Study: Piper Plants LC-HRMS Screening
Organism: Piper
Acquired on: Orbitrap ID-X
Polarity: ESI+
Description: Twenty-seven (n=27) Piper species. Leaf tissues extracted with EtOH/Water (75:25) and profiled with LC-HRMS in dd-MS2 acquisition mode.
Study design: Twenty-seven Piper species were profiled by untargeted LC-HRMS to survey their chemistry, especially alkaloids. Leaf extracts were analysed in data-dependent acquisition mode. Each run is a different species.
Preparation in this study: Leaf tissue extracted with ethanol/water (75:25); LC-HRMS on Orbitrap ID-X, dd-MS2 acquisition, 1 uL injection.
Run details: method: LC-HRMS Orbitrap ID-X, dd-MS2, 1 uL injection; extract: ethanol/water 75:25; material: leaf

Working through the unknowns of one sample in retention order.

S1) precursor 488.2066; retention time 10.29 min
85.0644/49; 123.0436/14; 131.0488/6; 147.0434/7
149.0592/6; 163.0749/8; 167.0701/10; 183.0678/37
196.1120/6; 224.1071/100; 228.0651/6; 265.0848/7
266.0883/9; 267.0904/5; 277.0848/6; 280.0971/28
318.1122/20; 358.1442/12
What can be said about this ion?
Formula candidates: C29H30NO6+, score 0.79; C21H34N3O8S+, score 0.09. Top candidate: [M+H]+ of C29H29NO6. Under C29H30NO6+: fragment formulas: 358.1442 C23H20NO3+, 318.1122 C20H16NO3+, 280.0971 C17H14NO3+, 277.0848 C18H13O3+, 265.0848 C17H13O3+, 228.0651 C13H10NO3+, 224.1071 C15H14NO+, 196.1120 C14H14N+, 167.0701 C9H11O3+, 163.0749 C10H11O2+, 149.0592 C9H9O2+, 147.0434 C9H7O2+, 131.0488 C9H7O+, 123.0436 C7H7O2+, 85.0644 C5H9O+.

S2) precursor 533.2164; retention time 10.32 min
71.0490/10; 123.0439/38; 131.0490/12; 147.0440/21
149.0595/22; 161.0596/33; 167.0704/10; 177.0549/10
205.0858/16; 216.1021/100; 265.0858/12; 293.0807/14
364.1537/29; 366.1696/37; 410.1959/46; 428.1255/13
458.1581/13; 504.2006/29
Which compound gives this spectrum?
Small ions: 167.0704 C9H11O3+, 123.0439 C7H7O2+, 71.0490 C4H7O+. Formula candidates: C23H37N2O10S+, score 0.16.

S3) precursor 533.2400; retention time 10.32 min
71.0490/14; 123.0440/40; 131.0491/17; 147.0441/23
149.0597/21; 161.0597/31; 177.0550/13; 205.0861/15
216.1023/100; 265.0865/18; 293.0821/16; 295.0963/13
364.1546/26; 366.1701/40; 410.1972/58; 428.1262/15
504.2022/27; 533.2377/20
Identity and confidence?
Small ions: 123.0440 C7H7O2+, 71.0490 C4H7O+.

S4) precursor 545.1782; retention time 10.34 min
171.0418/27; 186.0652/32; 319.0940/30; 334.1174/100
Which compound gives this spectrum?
No confident match or formula.

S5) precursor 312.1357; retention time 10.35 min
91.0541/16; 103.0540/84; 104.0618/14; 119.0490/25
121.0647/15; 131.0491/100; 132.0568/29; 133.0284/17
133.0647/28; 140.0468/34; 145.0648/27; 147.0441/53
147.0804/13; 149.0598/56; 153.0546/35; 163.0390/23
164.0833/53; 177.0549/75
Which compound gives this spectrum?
Likely calcium adduct ion: CaC13H24N2O4+. Estimated probability 0.51.

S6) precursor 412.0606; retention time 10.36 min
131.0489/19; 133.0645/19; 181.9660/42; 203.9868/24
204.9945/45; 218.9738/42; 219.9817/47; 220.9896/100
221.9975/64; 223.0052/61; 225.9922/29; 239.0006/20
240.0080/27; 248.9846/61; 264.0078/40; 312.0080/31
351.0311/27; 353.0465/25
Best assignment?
Formula candidates: C19H14N3O6S+, score 0.26.

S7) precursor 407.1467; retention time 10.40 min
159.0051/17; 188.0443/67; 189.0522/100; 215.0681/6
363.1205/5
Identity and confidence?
Ion formula probably C22H24NaO6+. Estimated probability 0.58.
Assigned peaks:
- 159.0051: C7H4NaO3+
- 188.0443: C9H9NaO3+•
- 189.0522: C9H10NaO3+
- 215.0681: C11H12NaO3+
- 363.1205: C20H20NaO5+
Candidates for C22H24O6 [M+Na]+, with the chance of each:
- CCOc1cc(C=O)ccc1OCC=CCOc1ccc(C=O)cc1OCC (in silico), p=6%
- CCOc1cccc(C=O)c1OCC=CCOc1c(C=O)cccc1OCC (in silico), p=5%
- other, p=89%

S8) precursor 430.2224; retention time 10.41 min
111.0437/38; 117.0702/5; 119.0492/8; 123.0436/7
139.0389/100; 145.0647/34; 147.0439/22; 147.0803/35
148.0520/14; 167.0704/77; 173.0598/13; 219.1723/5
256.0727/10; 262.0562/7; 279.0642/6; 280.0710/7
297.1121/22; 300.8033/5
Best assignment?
Ion formula probably C24H32NO6+. Estimated probability 0.81.
Assigned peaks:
- 111.0437: C6H7O2+
- 117.0702: C9H9+
- 119.0492: C8H7O+
- 123.0436: C7H7O2+
- 139.0389: C7H7O3+
- 145.0647: C10H9O+
- 147.0439: C9H7O2+
- 147.0803: C10H11O+
- 148.0520: C9H8O2+•
- 167.0704: C9H11O3+
- 173.0598: C11H9O2+
- 256.0727: C15H12O4+•
- 297.1121: C18H17O4+

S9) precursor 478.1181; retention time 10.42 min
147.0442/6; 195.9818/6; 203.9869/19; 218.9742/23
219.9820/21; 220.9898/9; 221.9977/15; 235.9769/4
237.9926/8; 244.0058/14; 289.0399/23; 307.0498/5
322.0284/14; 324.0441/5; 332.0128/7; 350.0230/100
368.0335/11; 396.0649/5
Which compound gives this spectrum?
Reads as metal adduct ion. Estimated probability 0.56.

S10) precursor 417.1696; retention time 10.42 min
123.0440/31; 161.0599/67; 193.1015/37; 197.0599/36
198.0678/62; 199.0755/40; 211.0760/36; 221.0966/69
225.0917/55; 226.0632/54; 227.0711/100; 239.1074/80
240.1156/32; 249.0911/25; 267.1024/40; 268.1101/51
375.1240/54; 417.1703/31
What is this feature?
C26H25O5+; most likely C26H24O5 as [M+H]+. No structure assigned. Estimated probability 0.92.
Assigned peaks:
- 123.0440: C7H7O2+
- 161.0599: C10H9O2+
- 193.1015: C15H13+
- 197.0599: C13H9O2+
- 198.0678: C13H10O2+•
- 199.0755: C13H11O2+
- 211.0760: C14H11O2+
- 221.0966: C16H13O+
- 225.0917: C15H13O2+
- 249.0911: C17H13O2+
- 417.1703: precursor

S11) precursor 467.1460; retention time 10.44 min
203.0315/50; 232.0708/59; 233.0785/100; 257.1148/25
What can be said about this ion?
C27H24NaO6+; most likely C27H24O6 as [M+Na]+. No structure assigned. Another ion of the same compound would help confirm this. Estimated probability 0.70.
Assigned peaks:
- 203.0315: C9H8NaO4+
- 232.0708: C11H13NaO4+•
- 233.0785: C11H14NaO4+

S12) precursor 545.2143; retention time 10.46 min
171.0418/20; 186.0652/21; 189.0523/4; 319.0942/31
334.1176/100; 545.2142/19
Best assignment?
C30H34NaO8+; most likely C30H34O8 as [M+Na]+. No structure assigned. Estimated probability 0.83.
Assigned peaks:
- 171.0418: C9H8NaO2+
- 186.0652: C10H11NaO2+•
- 189.0523: C9H10NaO3+
- 319.0942: C18H16NaO4+
- 334.1176: C19H19NaO4+•
- 545.2142: precursor

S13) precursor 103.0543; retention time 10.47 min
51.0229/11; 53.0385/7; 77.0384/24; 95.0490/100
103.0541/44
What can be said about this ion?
The ion is C8H7+. Much of the strong signal is not assigned to this ion.

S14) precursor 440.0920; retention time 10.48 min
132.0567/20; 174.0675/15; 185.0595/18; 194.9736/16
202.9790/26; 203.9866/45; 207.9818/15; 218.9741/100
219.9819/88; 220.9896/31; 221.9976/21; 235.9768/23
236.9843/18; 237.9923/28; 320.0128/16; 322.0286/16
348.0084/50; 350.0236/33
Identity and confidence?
Reads as metal adduct ion. Estimated probability 0.60.

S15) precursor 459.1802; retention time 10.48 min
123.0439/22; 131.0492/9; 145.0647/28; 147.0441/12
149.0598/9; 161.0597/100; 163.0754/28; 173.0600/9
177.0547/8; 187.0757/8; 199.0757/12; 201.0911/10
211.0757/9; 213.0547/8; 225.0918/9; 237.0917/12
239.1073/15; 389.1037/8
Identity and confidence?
Ion formula probably C28H27O6+. Estimated probability 0.63.
Assigned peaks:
- 123.0439: C7H7O2+
- 131.0492: C9H7O+
- 145.0647: C10H9O+
- 147.0441: C9H7O2+
- 149.0598: C9H9O2+
- 161.0597: C10H9O2+
- 163.0754: C10H11O2+
- 173.0600: C11H9O2+
- 177.0547: C10H9O3+
- 187.0757: C12H11O2+
- 199.0757: C13H11O2+
- 201.0911: C13H13O2+
- 211.0757: C14H11O2+
- 213.0547: C13H9O3+
- 237.0917: C16H13O2+
- 239.1073: C16H15O2+

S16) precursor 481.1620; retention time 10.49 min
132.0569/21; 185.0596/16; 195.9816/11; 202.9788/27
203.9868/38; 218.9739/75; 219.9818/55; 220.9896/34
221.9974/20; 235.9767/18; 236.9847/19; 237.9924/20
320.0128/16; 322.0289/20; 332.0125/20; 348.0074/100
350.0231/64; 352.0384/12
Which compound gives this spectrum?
Reads as metal adduct ion. Estimated probability 0.54.

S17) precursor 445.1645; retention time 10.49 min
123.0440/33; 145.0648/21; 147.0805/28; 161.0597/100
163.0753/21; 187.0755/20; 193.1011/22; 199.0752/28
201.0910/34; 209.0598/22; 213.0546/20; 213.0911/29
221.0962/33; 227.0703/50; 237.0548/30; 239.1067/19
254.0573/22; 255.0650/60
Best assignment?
C27H25O6+; most likely C27H24O6 as [M+H]+. No structure assigned. Estimated probability 0.77.
Assigned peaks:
- 123.0440: C7H7O2+
- 145.0648: C10H9O+
- 147.0805: C10H11O+
- 161.0597: C10H9O2+
- 163.0753: C10H11O2+
- 187.0755: C12H11O2+
- 193.1011: C15H13+
- 199.0752: C13H11O2+
- 201.0910: C13H13O2+
- 209.0598: C14H9O2+
- 213.0546: C13H9O3+
- 213.0911: C14H13O2+
- 221.0962: C16H13O+
- 227.0703: C14H11O3+
- 237.0548: C15H9O3+
- 239.1067: C16H15O2+
- 254.0573: C15H10O4+•
- 255.0650: C15H11O4+

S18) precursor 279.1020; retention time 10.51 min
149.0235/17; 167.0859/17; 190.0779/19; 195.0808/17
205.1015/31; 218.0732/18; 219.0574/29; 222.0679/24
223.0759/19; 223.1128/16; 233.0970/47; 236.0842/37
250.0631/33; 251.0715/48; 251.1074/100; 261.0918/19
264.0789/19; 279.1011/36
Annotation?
The ion is C18H15O3+.

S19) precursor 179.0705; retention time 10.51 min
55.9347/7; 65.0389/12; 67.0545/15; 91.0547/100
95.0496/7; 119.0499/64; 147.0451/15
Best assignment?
C10H11O3+; most likely C10H10O3 as [M+H]+. No structure assigned. Estimated probability 0.73.
Assigned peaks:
- 65.0389: C5H5+
- 67.0545: C5H7+
- 91.0547: C7H7+
- 95.0496: C6H7O+
- 119.0499: C8H7O+

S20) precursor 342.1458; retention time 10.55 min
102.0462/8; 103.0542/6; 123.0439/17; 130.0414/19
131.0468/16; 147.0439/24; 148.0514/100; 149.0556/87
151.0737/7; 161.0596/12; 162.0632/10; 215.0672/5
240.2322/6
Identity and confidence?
Small ions: 123.0439 C7H7O2+, 103.0542 C8H7+. Formula candidates: C18H20N3O4+, score 0.12.

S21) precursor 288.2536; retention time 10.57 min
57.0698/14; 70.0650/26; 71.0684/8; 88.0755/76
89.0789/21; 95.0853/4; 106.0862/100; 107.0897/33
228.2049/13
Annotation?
[M+H]+ of C16H33NO3; a weak lead is Lauryl diethanolamide, CCCCCCCCCCCC(=O)N(CCO)CCO or something close to it. Class: Fatty Acyls. Estimated probability 0.67.
Assigned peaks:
- 57.0698: C4H9+
- 70.0650: C4H8N+
- 88.0755: C4H10NO+
- 95.0853: C7H11+
- 106.0862: C4H12NO2+
Candidates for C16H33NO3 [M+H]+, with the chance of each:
- Lauryl diethanolamide, CCCCCCCCCCCC(=O)N(CCO)CCO, p=67%
- other, p=33%

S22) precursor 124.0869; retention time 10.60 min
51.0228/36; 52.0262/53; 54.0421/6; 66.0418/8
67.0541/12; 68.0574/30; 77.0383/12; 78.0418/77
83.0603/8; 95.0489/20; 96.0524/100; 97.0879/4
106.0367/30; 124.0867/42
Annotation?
Small ions: 95.0489 C6H7O+, 83.0603 C4H7N2+, 77.0383 C6H5+, 67.0541 C5H7+, 51.0228 C4H3+.

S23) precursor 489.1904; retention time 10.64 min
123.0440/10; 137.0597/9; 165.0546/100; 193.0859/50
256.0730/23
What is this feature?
Formula candidates: C29H29O7+, score 0.74; C21H33N2O9S+, score 0.17. Under C29H29O7+: fragments: 193.0859 C11H13O3+, 165.0546 C9H9O3+, 137.0597 C8H9O2+, 123.0440 C7H7O2+.

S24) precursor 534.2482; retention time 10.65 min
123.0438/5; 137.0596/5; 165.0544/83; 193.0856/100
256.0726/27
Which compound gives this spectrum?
Formula candidates: C31H36NO7+, score 0.59; C23H40N3O9S+, score 0.10. Top candidate: [M+H]+ of C31H35NO7. Under C31H36NO7+: main product ions: 193.0856 C11H13O3+, 165.0544 C9H9O3+, 137.0596 C8H9O2+, 123.0438 C7H7O2+.

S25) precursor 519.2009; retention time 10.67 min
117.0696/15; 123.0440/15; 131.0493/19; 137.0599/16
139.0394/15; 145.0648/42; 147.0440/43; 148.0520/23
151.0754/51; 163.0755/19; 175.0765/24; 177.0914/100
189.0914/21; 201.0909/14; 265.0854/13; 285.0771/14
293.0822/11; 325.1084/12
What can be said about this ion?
Ion formula probably C30H31O8+. Estimated probability 0.51.
Assigned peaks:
- 117.0696: C9H9+
- 123.0440: C7H7O2+
- 131.0493: C9H7O+
- 137.0599: C8H9O2+
- 139.0394: C7H7O3+
- 145.0648: C10H9O+
- 147.0440: C9H7O2+
- 148.0520: C9H8O2+•
- 151.0754: C9H11O2+
- 163.0755: C10H11O2+
- 177.0914: C11H13O2+
- 189.0914: C12H13O2+
- 201.0909: C13H13O2+
- 265.0854: C17H13O3+
